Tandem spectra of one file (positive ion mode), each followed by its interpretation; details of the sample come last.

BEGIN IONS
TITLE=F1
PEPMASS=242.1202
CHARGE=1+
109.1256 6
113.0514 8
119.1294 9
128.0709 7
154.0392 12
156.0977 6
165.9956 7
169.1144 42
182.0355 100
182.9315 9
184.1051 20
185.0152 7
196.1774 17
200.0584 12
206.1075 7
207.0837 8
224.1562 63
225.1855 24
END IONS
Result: Fragments with one fitting formula: 128.0709 C6H10NO2+. Elutes at 32.4 min.

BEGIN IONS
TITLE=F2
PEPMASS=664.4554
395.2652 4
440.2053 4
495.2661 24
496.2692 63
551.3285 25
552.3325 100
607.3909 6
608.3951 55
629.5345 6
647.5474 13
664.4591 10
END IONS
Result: Tentative composition C42H64O4P+. The selected precursor is its M+1 isotope peak. Elutes at 32.5 min.

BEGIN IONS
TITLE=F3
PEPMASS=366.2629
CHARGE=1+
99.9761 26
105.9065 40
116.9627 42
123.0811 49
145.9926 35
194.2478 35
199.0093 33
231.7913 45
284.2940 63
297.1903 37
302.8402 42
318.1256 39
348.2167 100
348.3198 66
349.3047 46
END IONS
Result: Tentative composition C21H36NO4+. A better scan would help confirm this. Elutes at 32.6 min.

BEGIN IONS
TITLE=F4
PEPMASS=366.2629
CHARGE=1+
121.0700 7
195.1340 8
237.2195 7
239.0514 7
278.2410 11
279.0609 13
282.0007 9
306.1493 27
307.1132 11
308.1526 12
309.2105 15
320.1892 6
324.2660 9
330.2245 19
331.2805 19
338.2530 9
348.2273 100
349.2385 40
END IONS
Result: Tentative composition C21H36NO4+. Elutes at 32.6 min.

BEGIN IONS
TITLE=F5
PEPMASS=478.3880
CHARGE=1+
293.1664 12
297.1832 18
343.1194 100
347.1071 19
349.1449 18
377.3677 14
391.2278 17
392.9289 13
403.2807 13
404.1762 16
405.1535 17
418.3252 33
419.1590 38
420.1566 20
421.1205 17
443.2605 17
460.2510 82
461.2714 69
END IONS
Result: Tentative composition C29H52NO4+. Much of the strong signal is not assigned to this ion. Elutes at 32.7 min.

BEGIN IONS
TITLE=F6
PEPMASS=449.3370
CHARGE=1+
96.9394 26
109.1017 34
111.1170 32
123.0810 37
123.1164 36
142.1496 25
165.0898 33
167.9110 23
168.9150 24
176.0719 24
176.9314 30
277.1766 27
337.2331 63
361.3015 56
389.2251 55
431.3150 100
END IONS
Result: Tentative composition C26H45N2O4+. A better scan would help confirm this. Elutes at 32.7 min.

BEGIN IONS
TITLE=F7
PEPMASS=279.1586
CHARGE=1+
149.0233 100 C8H5O3+
279.1559 5 C16H23O4+ (precursor)
END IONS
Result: Ion C16H23O4+, likely [M+H]+ of C16H22O4; structure open. A better scan would help confirm this. Elutes at 32.7 min.
Chance of each structure for C16H22O4 [M+H]+: Dibutyl phthalate, CCCCOC(=O)c1ccccc1C(=O)OCCCC, p=23% | Octyl hydrogen phthalate, CCCCCCCCOC(=O)c1ccccc1C(=O)O, p=6% | Diisobutyl phthalate, CC(C)COC(=O)c1ccccc1C(=O)OCC(C)C, p=5% | not listed, p=66%

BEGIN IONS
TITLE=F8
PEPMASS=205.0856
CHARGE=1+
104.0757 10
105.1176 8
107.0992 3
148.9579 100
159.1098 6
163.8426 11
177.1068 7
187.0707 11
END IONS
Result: Tentative composition C12H13O3+. A better scan would help confirm this. Much of the strong signal is not assigned to this ion. Elutes at 32.7 min.

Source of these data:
Mass spectrometer: LTQ Velos ETD
Sample: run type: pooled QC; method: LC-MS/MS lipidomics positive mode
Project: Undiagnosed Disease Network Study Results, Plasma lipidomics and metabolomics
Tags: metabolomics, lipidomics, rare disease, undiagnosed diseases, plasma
